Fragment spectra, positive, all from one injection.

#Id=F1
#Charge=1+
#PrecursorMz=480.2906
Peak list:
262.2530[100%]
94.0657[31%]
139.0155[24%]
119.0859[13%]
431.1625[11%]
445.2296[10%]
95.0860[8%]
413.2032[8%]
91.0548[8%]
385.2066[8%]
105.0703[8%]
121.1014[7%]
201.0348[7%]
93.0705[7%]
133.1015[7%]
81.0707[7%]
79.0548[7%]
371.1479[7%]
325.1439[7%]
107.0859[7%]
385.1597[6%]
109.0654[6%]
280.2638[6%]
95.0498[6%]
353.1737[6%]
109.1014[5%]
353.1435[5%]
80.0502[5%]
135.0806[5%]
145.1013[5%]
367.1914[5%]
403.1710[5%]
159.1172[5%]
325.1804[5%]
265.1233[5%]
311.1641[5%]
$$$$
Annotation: By mass alone: 145.1013 C11H13+, 135.0806 C9H11O+, 133.1015 C10H13+, 121.1014 C9H13+, 119.0859 C9H11+, 109.1014 C8H13+, 109.0654 C7H9O+, 107.0859 C8H11+, 105.0703 C8H9+, 95.0860 C7H11+, 95.0498 C6H7O+, 94.0657 C6H8N+, 93.0705 C7H9+, 91.0548 C7H7+, 81.0707 C6H9+, 80.0502 C5H6N+, 79.0548 C6H7+. tR 526 s.

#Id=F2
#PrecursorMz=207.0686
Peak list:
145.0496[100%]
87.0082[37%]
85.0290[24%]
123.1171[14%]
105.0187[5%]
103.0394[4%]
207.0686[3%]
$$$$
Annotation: C8H15O4S+; most likely C8H15O4S as [M]+. No structure assigned. tR 517 s.
Structure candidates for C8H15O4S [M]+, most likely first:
  C[S+](C)CCCOC(=O)CC(=O)O (in silico) (17%)
  other (83%)
Peaks:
  207.0686 precursor
  145.0496 C6H9O4+
  105.0187 C3H5O4+
  87.0082 C3H3O3+
  85.0290 C4H5O2+

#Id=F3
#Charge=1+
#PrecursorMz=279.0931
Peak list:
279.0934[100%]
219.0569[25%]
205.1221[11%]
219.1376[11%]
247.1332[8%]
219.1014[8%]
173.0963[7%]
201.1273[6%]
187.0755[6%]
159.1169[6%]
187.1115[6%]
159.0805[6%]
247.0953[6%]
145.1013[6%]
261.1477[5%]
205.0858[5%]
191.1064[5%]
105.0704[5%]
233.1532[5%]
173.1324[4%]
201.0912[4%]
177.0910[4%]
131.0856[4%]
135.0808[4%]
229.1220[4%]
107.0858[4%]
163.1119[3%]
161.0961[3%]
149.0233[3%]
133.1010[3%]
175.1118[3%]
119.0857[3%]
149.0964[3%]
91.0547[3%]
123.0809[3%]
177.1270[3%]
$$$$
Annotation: Tentative composition C18H16OP+. The call may need more than this one scan. tR 507 s.

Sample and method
Source given for the study: environmental samples
Acquired on: Q Exactive
Preparation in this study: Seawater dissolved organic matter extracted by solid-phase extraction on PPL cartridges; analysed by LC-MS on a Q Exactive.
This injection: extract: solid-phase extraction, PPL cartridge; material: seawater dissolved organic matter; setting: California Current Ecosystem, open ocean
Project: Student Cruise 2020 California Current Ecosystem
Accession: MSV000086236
